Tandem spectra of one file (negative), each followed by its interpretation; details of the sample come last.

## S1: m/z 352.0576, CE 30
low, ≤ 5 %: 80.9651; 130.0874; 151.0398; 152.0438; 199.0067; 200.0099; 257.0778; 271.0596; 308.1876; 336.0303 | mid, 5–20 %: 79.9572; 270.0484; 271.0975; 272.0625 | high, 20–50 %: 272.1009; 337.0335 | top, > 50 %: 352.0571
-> Tentative composition C16H15O7S-. The selected precursor is its M+1 isotope peak. RT 4.0 min.

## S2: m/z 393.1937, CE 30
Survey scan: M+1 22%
low, ≤ 5 %: 80.9650 [HO3S-]; 96.9603; 123.0448 [C7H7O2-]; 191.0749 [C8H15O3S-]; 263.0962 [C11H19O5S- (loss of C7H14O2)]; 311.2202; 314.1116; 329.2333 [C18H33O5- (loss of O2S)] | mid, 5–20 %: 79.9573; 313.1076 | top, > 50 %: 393.1940 [precursor]
-> Likely formula C18H34O7S ([M-H]-, ion C18H33O7S-). This scan alone may not settle the call. Estimated probability 0.75. RT 4.0 min.

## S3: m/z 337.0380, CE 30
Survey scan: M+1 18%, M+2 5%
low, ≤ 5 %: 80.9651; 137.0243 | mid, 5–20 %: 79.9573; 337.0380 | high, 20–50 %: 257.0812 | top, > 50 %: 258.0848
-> Likely formula C15H14O7S ([M-H]-, ion C15H13O7S-). Much of the strong signal is not assigned to this ion. RT 4.0 min.

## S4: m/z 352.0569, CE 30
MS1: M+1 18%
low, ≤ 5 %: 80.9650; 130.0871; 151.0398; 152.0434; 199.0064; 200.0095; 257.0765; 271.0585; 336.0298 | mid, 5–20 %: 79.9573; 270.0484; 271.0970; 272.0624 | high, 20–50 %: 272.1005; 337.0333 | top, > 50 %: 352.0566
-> The ion is C16H15O7S-. The selected precursor is its M+1 isotope peak. RT 4.1 min.

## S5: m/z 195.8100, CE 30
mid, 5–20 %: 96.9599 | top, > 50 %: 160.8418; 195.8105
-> Reads as inorganic or metal-containing ion. This scan alone may not settle the call. Estimated probability 0.78. RT 4.1 min.

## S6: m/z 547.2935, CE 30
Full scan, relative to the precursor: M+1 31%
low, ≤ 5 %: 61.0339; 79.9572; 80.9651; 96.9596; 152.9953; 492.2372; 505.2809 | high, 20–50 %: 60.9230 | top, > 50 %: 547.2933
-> Tentative composition C27H49O7P2-. This scan alone may not settle the call. RT 4.1 min.

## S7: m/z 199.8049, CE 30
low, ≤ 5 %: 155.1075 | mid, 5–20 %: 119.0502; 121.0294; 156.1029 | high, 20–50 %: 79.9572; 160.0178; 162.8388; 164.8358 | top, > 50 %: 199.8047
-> Reads as inorganic or metal-containing ion. Estimated probability 0.80. RT 4.1 min.

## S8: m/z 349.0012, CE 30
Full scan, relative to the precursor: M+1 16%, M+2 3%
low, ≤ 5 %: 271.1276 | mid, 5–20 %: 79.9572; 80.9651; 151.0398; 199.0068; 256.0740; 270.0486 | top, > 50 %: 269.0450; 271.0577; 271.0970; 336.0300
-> Likely formula C15H10O8S ([M-H]-, ion C15H9O8S-). Much of the strong signal is not assigned to this ion. RT 4.1 min.

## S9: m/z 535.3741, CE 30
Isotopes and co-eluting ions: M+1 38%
low, ≤ 5 %: 80.9653; 127.0513 [C5H7N2O2-]; 474.3488; 492.3869; 518.3289 | mid, 5–20 %: 145.0618 [C5H9N2O3-]; 146.1013 | high, 20–50 %: 145.0979 [C6H13N2O2-] | top, > 50 %: 535.3750 [precursor]
-> [M-H]- of C30H52N2O6; probably Lys-CA, CC(CCC(=O)NC(CCCCN)C(=O)O)C1CCC2C3C(O)CC4CC(O)CCC4(C)C3CC(O)C12C or a near isomer. Class: Steroids and steroid derivatives. This scan alone may not settle the call. Estimated probability 0.71. RT 4.1 min.

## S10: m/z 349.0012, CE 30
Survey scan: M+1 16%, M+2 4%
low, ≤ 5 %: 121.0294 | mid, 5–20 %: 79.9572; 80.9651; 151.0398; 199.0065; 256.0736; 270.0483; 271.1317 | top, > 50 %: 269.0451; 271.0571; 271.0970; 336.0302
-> Likely formula C15H10O8S ([M-H]-, ion C15H9O8S-). Much of the strong signal is not assigned to this ion. RT 4.1 min.

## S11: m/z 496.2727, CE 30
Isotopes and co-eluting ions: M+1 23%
low, ≤ 5 %: 80.9650 [HO3S-]; 120.0125 [C3H6NO2S-]; 152.9956; 465.3020; 466.3072 | top, > 50 %: 496.2720 [precursor]
-> Tentative composition C26H42NO6S-. Another ion of the same compound would help confirm this. Estimated probability 0.84. RT 4.1 min.

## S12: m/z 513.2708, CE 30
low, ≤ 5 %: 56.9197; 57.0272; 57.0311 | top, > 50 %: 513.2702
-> The ion is C26H41O10-. Another ion of the same compound would help confirm this. RT 4.1 min.

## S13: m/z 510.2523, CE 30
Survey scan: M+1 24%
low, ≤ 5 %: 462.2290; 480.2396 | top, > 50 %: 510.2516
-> Tentative composition C26H40NO7S-. Another ion of the same compound would help confirm this. RT 4.1 min.

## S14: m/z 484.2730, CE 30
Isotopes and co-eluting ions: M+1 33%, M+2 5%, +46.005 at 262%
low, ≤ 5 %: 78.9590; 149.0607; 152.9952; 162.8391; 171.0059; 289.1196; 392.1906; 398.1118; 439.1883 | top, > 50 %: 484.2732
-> Tentative composition C25H42NO6S-. Another ion of the same compound would help confirm this. RT 4.1 min.

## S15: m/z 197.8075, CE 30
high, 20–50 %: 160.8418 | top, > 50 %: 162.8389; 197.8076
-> Reads as inorganic or metal-containing ion. Estimated probability 0.65. RT 4.1 min.

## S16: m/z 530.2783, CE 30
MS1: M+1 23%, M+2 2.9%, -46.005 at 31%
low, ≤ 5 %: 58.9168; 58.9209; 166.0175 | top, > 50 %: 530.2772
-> Tentative composition C26H44NO8S-. This scan alone may not settle the call. RT 4.1 min.

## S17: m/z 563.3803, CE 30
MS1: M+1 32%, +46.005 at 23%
low, ≤ 5 %: 174.1074; 478.3741; 503.3524; 504.3522; 546.3557 | mid, 5–20 %: 131.0824 [C5H11N2O2-]; 547.3577 | high, 20–50 %: 173.1041 [C6H13N4O2-]; 521.3590 [C29H49N2O6- (loss of CH2N2)]; 522.3618 | top, > 50 %: 563.3804 [precursor]
-> The ion is C30H51N4O6-. Class: Steroids and steroid derivatives. Estimated probability 0.99. RT 4.1 min.

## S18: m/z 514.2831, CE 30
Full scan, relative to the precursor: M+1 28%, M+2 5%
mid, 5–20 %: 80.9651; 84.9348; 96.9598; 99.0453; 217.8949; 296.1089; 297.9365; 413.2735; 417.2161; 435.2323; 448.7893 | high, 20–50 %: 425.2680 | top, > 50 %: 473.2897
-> Tentative composition C26H44NO7S-. This scan alone may not settle the call. Much of the strong signal is not assigned to this ion. RT 4.1 min.

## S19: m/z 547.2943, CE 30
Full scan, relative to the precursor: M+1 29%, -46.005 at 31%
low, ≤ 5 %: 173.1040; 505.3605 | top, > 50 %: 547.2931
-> Tentative composition C27H49O7P2-. This scan alone may not settle the call. RT 4.1 min.

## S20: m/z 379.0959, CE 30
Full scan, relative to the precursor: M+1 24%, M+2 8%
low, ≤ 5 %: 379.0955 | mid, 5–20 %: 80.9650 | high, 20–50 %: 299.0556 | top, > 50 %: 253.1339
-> Ranked ion formulas (unconfirmed): C17H19N2O6S- (86% of fragment height). Top candidate: [M-H]- of C17H20N2O6S. Under C17H19N2O6S-: assigned ions: 299.0556 C16H11O6-, 253.1339 C16H17N2O-, 80.9650 HO3S-. RT 4.1 min.

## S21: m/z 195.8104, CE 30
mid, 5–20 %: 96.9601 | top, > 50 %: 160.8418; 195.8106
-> Reads as inorganic or metal-containing ion. Estimated probability 0.80. RT 4.1 min.

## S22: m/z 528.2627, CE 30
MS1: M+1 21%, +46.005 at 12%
low, ≤ 5 %: 80.9649 [HO3S-]; 124.0066 [C2H6NO3S-]; 481.3180; 510.2518 [C26H40NO7S- (loss of H2O)] | top, > 50 %: 528.2620 [precursor]
-> Tentatively CC(C=CC(=O)NCCS(=O)(=O)O)C1CCC2C3C(O)C(O)C4CC(O)CCC4(C)C3CC(O)C12C or a related isomer (C26H43NO8S, [M-H]-). Class: Steroids and steroid derivatives. Estimated probability 0.51. RT 4.1 min.
Structure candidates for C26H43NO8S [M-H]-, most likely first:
  CC(C=CC(=O)NCCS(=O)(=O)O)C1CCC2C3C(O)C(O)C4CC(O)CCC4(C)C3CC(O)C12C: 0.37
  CC(CCC(=O)NCCS(=O)(=O)O)C1CCC2C3C(O)C(O)C4CC(=O)CCC4(C)C3CC(O)C12C: 0.05
  none of these: 0.58

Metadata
Organism or sample type: Mus musculus
Mass spectrometer: Thermo Orbitrap Exploris 120
Study design: Young mice were gavaged with sodium fluoride at low or high dose or with saline for 8 weeks to test how fluoride affects the intestinal barrier and gut microbiota. Ileal contents were profiled by untargeted metabolomics to link metabolite changes to barrier and cytoskeleton effects.
Dose: 0 mg/kg
Time: 8 weeks
Material: ileal contents
Extract: 80% methanol-water
Treatment: saline control (gavage)
Strain: C57BL/6J
Dataset: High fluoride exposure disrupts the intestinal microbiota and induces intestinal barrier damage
